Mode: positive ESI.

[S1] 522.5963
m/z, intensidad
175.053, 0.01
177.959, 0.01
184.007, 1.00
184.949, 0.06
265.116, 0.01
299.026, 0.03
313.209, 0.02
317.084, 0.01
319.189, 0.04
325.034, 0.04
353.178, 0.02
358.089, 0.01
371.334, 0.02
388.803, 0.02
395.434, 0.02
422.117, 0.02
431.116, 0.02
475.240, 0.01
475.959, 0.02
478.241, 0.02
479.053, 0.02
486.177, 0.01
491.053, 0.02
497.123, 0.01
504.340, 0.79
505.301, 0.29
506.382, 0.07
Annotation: Tentative composition C36H76N+. Much of the strong signal is not assigned to this ion. It comes off at 627 s.

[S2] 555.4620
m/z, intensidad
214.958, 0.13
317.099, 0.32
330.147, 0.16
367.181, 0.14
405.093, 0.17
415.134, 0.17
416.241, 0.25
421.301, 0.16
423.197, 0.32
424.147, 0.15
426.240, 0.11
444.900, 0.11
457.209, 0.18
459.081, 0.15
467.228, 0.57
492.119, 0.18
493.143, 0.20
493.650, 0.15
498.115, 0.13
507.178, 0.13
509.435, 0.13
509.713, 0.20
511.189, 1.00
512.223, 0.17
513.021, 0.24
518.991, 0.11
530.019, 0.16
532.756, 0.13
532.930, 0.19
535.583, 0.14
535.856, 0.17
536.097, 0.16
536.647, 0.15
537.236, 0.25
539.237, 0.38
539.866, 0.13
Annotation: Tentative composition C33H63O6+. Much of the strong signal is not assigned to this ion. It comes off at 607 s.

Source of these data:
Organism or sample type: Fungi
MS platform: amaZon X
Preparation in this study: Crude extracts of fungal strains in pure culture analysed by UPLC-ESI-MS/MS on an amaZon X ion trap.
Sample metadata: method: UPLC-ESI-MS/MS, amaZon X; material: crude extract of pure fungal culture; setting: root endosphere isolate
Data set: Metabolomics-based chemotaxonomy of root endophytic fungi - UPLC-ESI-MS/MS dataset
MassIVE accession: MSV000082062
